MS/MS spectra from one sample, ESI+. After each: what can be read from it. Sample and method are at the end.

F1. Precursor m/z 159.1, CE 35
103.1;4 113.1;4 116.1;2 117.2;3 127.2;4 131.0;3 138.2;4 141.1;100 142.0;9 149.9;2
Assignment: Ion formula probably C7H15N2O2+. This spectrum alone may not be enough to confirm it. The spectrum may be mixed. It comes off at 429 s.

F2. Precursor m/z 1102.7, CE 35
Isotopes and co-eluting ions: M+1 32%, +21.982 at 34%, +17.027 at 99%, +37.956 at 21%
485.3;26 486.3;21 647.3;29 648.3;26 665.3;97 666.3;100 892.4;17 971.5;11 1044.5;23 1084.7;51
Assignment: Ion formula probably C56H100N3O18+. This spectrum alone may not be enough to confirm it. (p = 0.50). It comes off at 810 s.

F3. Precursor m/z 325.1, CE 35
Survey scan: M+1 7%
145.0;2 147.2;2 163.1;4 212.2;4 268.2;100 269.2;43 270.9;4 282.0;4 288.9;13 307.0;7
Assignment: Ion formula probably C12H21O10+. This spectrum alone may not be enough to confirm it. It comes off at 399 s.

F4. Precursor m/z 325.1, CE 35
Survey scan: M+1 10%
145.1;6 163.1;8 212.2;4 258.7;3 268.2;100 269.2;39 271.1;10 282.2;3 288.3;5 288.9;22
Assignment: Ion formula probably C12H21O10+. This spectrum alone may not be enough to confirm it. It comes off at 391 s.

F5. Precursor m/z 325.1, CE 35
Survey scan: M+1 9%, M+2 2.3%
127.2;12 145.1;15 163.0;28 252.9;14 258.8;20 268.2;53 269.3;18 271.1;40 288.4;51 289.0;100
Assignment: Ion formula probably C12H21O10+. This spectrum alone may not be enough to confirm it. It comes off at 390 s.

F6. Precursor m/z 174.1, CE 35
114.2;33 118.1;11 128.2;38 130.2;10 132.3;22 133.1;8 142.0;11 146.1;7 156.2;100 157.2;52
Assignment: Ion formula probably C9H20NS+. This spectrum alone may not be enough to confirm it. It comes off at 724 s.

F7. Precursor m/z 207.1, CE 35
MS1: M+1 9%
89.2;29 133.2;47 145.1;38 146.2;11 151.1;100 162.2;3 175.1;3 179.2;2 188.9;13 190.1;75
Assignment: Ion formula probably C11H15N2O2+. This spectrum alone may not be enough to confirm it. It comes off at 876 s.

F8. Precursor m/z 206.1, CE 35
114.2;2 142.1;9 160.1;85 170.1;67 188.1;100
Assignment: Ion formula probably C8H16NO5+. This spectrum alone may not be enough to confirm it. It comes off at 776 s.

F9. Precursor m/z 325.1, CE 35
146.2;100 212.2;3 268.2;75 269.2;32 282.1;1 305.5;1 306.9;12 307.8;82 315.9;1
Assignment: Ion formula probably C15H21N2O6+. This spectrum alone may not be enough to confirm it. It comes off at 821 s.

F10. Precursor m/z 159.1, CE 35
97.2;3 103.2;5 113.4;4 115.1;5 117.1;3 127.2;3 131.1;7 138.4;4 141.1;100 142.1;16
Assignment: Ion formula probably C7H15N2O2+. This spectrum alone may not be enough to confirm it. It comes off at 441 s.

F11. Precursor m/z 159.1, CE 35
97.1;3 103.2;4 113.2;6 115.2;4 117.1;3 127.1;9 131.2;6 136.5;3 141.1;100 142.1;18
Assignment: Ion formula probably C7H15N2O2+. This spectrum alone may not be enough to confirm it. It comes off at 421 s.

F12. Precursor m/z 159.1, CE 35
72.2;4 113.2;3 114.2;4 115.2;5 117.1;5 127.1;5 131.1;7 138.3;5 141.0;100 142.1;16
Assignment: Ion formula probably C7H15N2O2+. This spectrum alone may not be enough to confirm it. It comes off at 437 s.

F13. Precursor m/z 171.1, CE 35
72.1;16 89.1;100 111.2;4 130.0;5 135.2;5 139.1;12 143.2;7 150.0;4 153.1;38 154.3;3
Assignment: Ion formula probably C7H11N2O3+. This spectrum alone may not be enough to confirm it. It comes off at 659 s.

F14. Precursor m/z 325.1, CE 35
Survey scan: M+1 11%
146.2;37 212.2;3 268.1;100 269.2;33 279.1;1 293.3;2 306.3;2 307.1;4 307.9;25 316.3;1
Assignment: Ion formula probably C15H21N2O6+. This spectrum alone may not be enough to confirm it. It comes off at 812 s.

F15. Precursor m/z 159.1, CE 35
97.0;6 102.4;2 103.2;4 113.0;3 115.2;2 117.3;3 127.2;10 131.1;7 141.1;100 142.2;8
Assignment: Ion formula probably C7H15N2O2+. This spectrum alone may not be enough to confirm it. It comes off at 417 s.

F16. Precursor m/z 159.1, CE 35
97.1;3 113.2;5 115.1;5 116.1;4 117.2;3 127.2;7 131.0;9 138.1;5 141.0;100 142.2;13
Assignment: Ion formula probably C7H15N2O2+. This spectrum alone may not be enough to confirm it. It comes off at 431 s.

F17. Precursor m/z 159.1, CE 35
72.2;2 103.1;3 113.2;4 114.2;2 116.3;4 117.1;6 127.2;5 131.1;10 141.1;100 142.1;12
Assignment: Ion formula probably C7H15N2O2+. This spectrum alone may not be enough to confirm it. It comes off at 434 s.

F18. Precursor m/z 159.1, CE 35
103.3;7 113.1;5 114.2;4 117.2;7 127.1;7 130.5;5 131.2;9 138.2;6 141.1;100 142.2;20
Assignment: Ion formula probably C7H15N2O2+. This spectrum alone may not be enough to confirm it. It comes off at 443 s.

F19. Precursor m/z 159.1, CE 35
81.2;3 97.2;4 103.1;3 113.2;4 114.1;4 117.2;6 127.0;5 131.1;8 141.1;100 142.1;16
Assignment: Ion formula probably C7H15N2O2+. This spectrum alone may not be enough to confirm it. It comes off at 425 s.

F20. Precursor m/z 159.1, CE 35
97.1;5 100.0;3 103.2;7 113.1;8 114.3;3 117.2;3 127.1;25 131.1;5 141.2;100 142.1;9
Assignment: Ion formula probably C7H15N2O2+. This spectrum alone may not be enough to confirm it. It comes off at 414 s.

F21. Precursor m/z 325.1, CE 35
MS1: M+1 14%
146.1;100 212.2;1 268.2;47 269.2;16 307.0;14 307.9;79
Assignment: Ion formula probably C15H21N2O6+. This spectrum alone may not be enough to confirm it. It comes off at 822 s.

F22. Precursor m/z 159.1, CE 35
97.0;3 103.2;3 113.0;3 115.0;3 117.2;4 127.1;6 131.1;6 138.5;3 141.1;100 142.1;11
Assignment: Ion formula probably C7H15N2O2+. This spectrum alone may not be enough to confirm it. It comes off at 427 s.

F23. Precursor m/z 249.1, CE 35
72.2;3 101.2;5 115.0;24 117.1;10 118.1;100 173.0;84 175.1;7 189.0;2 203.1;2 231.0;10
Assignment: Ion formula probably C13H17N2O3+. This spectrum alone may not be enough to confirm it. It comes off at 425 s.

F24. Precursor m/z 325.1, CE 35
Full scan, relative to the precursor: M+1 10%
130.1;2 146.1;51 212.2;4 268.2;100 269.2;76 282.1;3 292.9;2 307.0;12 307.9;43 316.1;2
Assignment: Ion formula probably C15H21N2O6+. This spectrum alone may not be enough to confirm it. It comes off at 828 s.

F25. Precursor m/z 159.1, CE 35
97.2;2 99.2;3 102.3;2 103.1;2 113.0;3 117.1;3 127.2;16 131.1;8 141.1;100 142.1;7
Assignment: Ion formula probably C7H15N2O2+. This spectrum alone may not be enough to confirm it. (p = 0.76). It comes off at 416 s.
Ranked candidates for C7H14N2O2 [M+H]+: 0.48 N,N-dimethylmorpholine-4-carboxamide, CN(C)C(=O)N1CCOCC1 | 0.52 not listed

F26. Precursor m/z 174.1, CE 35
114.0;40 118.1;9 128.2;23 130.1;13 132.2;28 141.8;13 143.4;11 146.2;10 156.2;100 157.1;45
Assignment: Ion formula probably C9H20NS+. This spectrum alone may not be enough to confirm it. It comes off at 725 s.

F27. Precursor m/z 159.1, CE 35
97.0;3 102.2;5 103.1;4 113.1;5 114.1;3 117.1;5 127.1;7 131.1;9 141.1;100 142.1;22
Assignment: Ion formula probably C7H15N2O2+. This spectrum alone may not be enough to confirm it. It comes off at 440 s.

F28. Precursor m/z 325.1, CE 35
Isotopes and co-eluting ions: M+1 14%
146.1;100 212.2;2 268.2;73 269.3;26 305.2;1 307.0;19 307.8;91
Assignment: Ion formula probably C15H21N2O6+. This spectrum alone may not be enough to confirm it. It comes off at 825 s.

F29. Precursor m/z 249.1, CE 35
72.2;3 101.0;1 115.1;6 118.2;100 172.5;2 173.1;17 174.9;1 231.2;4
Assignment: Ion formula probably C10H21N2O3S+. This spectrum alone may not be enough to confirm it. It comes off at 419 s.

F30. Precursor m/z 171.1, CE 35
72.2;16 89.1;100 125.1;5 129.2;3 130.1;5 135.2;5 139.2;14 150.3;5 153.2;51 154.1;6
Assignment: Ion formula probably C7H11N2O3+. This spectrum alone may not be enough to confirm it. It comes off at 650 s.

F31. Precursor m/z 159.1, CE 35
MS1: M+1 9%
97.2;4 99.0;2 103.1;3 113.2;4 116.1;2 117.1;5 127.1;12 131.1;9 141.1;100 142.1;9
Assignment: Ion formula probably C7H15N2O2+. This spectrum alone may not be enough to confirm it. It comes off at 419 s.

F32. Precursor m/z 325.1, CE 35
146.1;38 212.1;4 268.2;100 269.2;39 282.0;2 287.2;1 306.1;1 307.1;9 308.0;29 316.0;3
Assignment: Ion formula probably C15H21N2O6+. This spectrum alone may not be enough to confirm it. It comes off at 814 s.

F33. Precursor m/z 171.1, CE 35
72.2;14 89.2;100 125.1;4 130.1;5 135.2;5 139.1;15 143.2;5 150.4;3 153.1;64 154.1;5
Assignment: Ion formula probably C7H11N2O3+. This spectrum alone may not be enough to confirm it. It comes off at 648 s.

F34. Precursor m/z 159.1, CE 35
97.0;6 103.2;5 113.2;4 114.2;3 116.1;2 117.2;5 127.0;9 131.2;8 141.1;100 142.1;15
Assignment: Ion formula probably C7H15N2O2+. This spectrum alone may not be enough to confirm it. It comes off at 423 s.

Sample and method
Organism listed for the study: Brassica oleracea var. capitata
MS platform: LTQ-FT (Thermo Fisher Scientific)
This injection: tissue: leaf; organism: Brassica oleracea var. capitata; cultivar: YR Seisyun; treatment: 0t compost
Project: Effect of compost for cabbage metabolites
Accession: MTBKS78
